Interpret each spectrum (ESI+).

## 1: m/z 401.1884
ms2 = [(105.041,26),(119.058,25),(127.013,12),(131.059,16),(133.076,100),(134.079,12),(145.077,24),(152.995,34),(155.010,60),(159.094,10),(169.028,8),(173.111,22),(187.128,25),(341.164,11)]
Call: By mass alone: 133.076 C8H9N2+, 131.059 C8H7N2+. No formula scored well. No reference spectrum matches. Elutes at 4.9 min.

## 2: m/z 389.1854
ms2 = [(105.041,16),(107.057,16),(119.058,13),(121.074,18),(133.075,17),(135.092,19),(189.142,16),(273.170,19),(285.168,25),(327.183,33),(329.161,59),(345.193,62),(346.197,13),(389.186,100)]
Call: Losses from the precursor: CO2 to 345.193. By mass alone: 133.075 C8H9N2+. No formula scored well. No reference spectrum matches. Elutes at 4.7 min.

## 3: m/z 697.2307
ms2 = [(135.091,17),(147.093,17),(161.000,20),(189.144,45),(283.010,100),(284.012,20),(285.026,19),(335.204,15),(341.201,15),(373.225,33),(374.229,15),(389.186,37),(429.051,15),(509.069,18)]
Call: No formula scored well. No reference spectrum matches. Elutes at 4.6 min.

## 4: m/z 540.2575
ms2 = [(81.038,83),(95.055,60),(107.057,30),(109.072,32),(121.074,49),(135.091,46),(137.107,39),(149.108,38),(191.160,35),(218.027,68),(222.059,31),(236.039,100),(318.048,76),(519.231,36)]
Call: By mass alone: 137.107 C8H13N2+. No formula scored well. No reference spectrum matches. Elutes at 5.4 min.

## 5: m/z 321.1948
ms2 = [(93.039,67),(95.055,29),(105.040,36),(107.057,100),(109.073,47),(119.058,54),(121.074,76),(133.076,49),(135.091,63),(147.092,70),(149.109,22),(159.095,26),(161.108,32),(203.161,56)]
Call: By mass alone: 133.076 C8H9N2+. No formula scored well. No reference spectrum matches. Elutes at 5.1 min.

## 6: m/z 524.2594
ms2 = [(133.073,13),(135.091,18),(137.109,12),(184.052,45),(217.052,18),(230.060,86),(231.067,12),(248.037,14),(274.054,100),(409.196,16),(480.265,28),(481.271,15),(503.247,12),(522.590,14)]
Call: No formula scored well. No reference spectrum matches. Elutes at 5.5 min.

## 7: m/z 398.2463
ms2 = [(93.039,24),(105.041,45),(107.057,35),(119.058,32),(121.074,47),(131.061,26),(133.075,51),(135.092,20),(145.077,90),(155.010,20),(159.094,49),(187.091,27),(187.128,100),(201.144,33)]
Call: By mass alone: 133.075 C8H9N2+. No formula scored well. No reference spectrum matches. Elutes at 5.2 min.

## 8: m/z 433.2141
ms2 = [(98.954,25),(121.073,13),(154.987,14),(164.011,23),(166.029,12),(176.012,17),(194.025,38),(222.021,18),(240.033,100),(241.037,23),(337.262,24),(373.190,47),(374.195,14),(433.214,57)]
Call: No formula scored well. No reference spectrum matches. Elutes at 5.3 min.

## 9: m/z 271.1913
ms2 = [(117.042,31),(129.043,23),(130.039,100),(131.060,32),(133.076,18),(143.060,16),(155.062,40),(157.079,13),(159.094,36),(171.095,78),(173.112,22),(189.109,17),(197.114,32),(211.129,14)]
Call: By mass alone: 143.060 C9H7N2+, 133.076 C8H9N2+, 131.060 C8H7N2+. No formula scored well. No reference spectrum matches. Elutes at 4.6 min.

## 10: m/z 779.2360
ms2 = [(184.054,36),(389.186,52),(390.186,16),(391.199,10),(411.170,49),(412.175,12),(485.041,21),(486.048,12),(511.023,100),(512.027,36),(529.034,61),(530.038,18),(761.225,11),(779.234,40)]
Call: Losses from the precursor: H2O to 761.225. No formula scored well. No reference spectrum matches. Elutes at 4.6 min.

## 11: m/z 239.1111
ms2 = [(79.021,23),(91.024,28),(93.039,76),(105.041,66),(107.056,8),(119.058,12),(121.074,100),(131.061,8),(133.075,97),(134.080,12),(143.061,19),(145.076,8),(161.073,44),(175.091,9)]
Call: No formula scored well. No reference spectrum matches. Elutes at 5.1 min.

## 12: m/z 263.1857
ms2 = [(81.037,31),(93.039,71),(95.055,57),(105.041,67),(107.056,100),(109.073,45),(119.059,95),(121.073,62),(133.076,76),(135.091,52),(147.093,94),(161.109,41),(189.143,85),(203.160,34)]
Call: By mass alone: 133.076 C8H9N2+. No formula scored well. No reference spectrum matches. Elutes at 5.6 min.

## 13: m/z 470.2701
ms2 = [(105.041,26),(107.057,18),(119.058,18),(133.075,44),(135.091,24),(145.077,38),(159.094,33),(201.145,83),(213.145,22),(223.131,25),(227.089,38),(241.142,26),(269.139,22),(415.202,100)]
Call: No formula scored well. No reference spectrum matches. Elutes at 5.3 min.

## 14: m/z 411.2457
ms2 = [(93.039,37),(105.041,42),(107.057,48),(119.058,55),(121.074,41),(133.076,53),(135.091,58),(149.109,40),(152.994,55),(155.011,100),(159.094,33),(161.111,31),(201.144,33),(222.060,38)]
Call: By mass alone: 133.076 C8H9N2+. No formula scored well. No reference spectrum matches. Elutes at 5.4 min.

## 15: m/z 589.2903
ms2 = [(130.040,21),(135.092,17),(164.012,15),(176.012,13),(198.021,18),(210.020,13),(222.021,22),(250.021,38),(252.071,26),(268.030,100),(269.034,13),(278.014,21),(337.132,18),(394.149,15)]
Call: By mass alone: 130.040 C7H4N3+. No formula scored well. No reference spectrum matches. Elutes at 5.4 min.

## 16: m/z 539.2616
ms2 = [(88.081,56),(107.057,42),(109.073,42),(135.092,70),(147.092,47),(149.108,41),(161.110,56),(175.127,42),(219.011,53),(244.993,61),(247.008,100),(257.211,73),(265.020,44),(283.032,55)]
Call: No formula scored well. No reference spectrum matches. Elutes at 5.3 min.

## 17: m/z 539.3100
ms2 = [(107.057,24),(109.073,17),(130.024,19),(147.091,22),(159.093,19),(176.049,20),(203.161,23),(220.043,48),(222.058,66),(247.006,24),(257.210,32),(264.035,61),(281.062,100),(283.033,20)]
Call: By mass alone: 147.091 C9H11N2+. No formula scored well. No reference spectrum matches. Elutes at 5.4 min.

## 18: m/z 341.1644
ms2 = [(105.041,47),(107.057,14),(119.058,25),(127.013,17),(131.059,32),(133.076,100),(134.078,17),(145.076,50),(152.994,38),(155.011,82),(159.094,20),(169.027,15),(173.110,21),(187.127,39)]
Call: By mass alone: 145.076 C9H9N2+, 133.076 C8H9N2+. No formula scored well. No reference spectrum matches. Elutes at 5.0 min.

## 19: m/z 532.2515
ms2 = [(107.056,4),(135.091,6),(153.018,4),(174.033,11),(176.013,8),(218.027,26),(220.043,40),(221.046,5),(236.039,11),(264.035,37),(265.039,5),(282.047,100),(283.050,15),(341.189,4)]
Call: Tentative formulas, best first: C21H43NO12P+ (90% of fragment height). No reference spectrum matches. Elutes at 4.9 min.

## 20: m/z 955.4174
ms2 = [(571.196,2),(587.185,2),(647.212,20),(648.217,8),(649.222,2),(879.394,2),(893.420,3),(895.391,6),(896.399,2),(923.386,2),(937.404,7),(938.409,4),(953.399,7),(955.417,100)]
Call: Losses from the precursor: H2O to 937.404, CH4O to 923.386, C2H4O2 to 895.391. No formula scored well. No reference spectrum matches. Elutes at 5.4 min.

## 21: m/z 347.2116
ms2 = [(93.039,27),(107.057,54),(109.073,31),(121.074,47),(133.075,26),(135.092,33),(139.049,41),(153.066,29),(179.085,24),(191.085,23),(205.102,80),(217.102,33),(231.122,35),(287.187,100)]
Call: No formula scored well. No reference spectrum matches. Elutes at 5.2 min.

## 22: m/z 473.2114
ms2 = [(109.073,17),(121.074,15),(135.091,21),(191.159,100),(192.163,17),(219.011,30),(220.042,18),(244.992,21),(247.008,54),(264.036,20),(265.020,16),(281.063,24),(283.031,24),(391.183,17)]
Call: No formula scored well. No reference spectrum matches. Elutes at 5.0 min.

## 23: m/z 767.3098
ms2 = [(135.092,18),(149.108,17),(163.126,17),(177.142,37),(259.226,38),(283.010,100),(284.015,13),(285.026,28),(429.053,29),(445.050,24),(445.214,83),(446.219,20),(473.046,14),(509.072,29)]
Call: No formula scored well. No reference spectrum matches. Elutes at 5.6 min.

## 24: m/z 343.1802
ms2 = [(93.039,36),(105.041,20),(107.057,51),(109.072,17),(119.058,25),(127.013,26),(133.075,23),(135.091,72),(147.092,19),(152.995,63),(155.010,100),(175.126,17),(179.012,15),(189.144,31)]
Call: By mass alone: 147.092 C9H11N2+. No formula scored well. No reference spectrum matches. Elutes at 4.7 min.

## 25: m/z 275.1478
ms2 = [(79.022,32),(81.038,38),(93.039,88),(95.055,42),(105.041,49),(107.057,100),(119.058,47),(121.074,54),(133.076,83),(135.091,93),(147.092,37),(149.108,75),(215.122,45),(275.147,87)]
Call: By mass alone: 149.108 C9H13N2+, 133.076 C8H9N2+. No formula scored well. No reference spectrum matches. Elutes at 4.7 min.

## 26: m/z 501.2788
ms2 = [(107.054,5),(135.091,8),(164.009,6),(201.143,4),(206.062,37),(207.066,5),(208.076,5,"C14H10NO+"),(224.038,5,"C10H10NO3S+"),(252.072,100,"C15H12N2S+•"),(253.075,11),(441.256,17,"C26H37N2O2S+ (C2H4O2 lost)"),(442.260,5),(443.194,6),(501.279,28,"C28H41N2O4S+ precursor")]
Call: Ion formula probably C28H41N2O4S+. (p = 0.51). Elutes at 5.5 min.

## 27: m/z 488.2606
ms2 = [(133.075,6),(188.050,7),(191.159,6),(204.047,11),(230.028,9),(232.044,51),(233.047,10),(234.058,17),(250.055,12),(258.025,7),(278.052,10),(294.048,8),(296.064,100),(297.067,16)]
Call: By mass alone: 133.075 C8H9N2+. No formula scored well. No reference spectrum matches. Elutes at 5.3 min.

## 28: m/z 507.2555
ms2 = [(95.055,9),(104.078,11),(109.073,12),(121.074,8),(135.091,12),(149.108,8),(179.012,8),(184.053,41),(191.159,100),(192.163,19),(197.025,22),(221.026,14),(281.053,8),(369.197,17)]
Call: No formula scored well. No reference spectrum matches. Elutes at 4.7 min.

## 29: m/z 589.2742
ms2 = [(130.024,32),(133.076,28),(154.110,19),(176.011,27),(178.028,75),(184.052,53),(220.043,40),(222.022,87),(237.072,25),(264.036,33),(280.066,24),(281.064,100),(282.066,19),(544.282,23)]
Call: By mass alone: 133.076 C8H9N2+. No formula scored well. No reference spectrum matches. Elutes at 4.6 min.

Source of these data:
Source: Chroogomphus ochraceus
Acquired on: impact HD
Study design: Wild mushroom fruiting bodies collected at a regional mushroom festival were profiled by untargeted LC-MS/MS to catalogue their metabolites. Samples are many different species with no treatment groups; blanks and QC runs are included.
Sample: extract: methanol; setting: wild collected, mushroom festival, rural; material: mushroom fruiting body tissue
Data set: Mount Pisgah Mushrooms 2019 Samples
